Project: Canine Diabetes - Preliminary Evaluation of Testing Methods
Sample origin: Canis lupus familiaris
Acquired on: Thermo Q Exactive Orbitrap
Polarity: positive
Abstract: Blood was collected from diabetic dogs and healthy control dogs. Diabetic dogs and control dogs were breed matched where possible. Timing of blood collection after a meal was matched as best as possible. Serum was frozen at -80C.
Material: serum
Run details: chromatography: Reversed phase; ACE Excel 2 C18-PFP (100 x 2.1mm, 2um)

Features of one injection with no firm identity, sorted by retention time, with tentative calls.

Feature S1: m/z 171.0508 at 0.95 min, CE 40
71.0240/999 <C2H3N2O+>
84.9598/557
114.0297/178 <C3H4N3O2+>
102.9705/139
148.9764/107
72.0445/99 <C3H6NO+>
55.0546/59
125.9605/55
57.0449/53 <C2H5N2+>
120.9811/50
89.0710/47
69.0700/45
107.9504/41
71.9294/41
Result: Best ion formula, uncertain: C5H7N4O3+. This spectrum alone may not be enough to confirm it. (p = 0.56)

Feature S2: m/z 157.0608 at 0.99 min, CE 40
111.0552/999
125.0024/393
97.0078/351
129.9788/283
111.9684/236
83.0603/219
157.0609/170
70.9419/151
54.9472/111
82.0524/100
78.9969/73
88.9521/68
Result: Best ion formula, uncertain: C6H9N2O3+. This spectrum alone may not be enough to confirm it. Some main peaks are unassigned, so the spectrum may be mixed.

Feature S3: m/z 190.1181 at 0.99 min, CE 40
84.9597/999
84.0443/987 <C4H6NO+>
70.0651/777 <C4H8N+>
113.0709/394 <C5H9N2O+>
159.0762/364 <C6H11N2O3+>
127.0867/350 <C6H11N2O+>
84.0809/284 <C5H10N+>
102.9704/275
101.0710/271 <C4H9N2O+>
56.9651/140
100.0760/80 <C5H10NO+>
173.0913/74 <C7H13N2O3+>
130.0504/71 <C5H8NO3+>
55.0182/68 <C3H3O+>
110.0602/67 <C6H8NO+>
120.9808/61
167.0123/60
56.0498/60 <C3H6N+>
167.9506/54
73.0286/50 <C3H5O2+>
149.0021/50
150.9206/45
120.9648/42
Result: Composition C7H16N3O3+; not identified further. Likely class: Carboxylic acids and derivatives. (p = 0.92)

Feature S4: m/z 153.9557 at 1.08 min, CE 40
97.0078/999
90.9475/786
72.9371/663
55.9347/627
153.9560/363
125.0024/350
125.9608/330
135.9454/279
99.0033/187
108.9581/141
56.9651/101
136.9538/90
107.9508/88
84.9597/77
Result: Likely inorganic or metal-containing ion. (p = 0.80)

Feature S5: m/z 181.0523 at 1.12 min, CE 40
69.0337/999 <C4H5O+>
61.0287/141 <C2H5O2+>
163.0427/121 <C6H11O3S+>
133.0321/117 <C5H9O2S+>
87.0264/101 <C4H7S+>
111.9684/85
55.0182/46 <C3H3O+>
65.0060/44 <CH5OS+>
81.0337/42 <C5H5O+>
129.9788/40
Result: C6H13O4S+; most likely C6H12O4S as [M+H]+. No structure assigned. (p = 0.84).
Ranked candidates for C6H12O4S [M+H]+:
  C[S+]([O-])C=CC(O)C(O)CO (in silico): 7%
  5-(hydroxymethyl)-3-methylsulfanyloxolane-2,4-diol, CSC1C(O)OC(CO)C1O: 4%
  2-(hydroxymethyl)-4-methylsulfanyloxolane-3,4-diol, CSC1(O)COC(CO)C1O: 3%
  none of these: 86%

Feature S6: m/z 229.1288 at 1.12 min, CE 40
127.0324/999
70.0652/860 <C4H8N+>
114.0662/568 <C4H8N3O+>
60.0811/327 <C3H10N+>
186.1058/273
69.0575/171
116.0706/161
229.1290/146 <precursor>
68.0496/123 <C4H6N+>
86.0713/121 <C3H8N3+>
126.0247/109
100.0215/103
185.0983/67
Result: Tentatively CC1NC(=NCCCC(N)C(=O)O)N=C1O (C9H16N4O3, [M+H]+). Likely class: Carboxylic acids and derivatives. (p = 0.65).
Ranked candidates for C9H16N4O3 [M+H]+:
  CC1NC(=NCCCC(N)C(=O)O)N=C1O: 65%
  CC1N=C(NC(CCCN)C(=O)O)NC1=O: 4%
  CC1C(=O)NC(=N)N1CCCC(N)C(=O)O: 4%
  none of these: 27%

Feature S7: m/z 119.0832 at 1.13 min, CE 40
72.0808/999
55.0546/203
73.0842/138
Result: No confident match or formula. The spectrum may be mixed.

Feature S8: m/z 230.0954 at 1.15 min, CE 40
84.0443/999 <C4H6NO+>
130.0498/469
70.0652/405 <C4H8N+>
127.0331/96 <C5H7N2S+>
114.0662/88 <C4H8N3O+>
154.1911/63
84.9600/60
Result: Best ion formula, uncertain: C9H16N3O2S+. (p = 0.69)
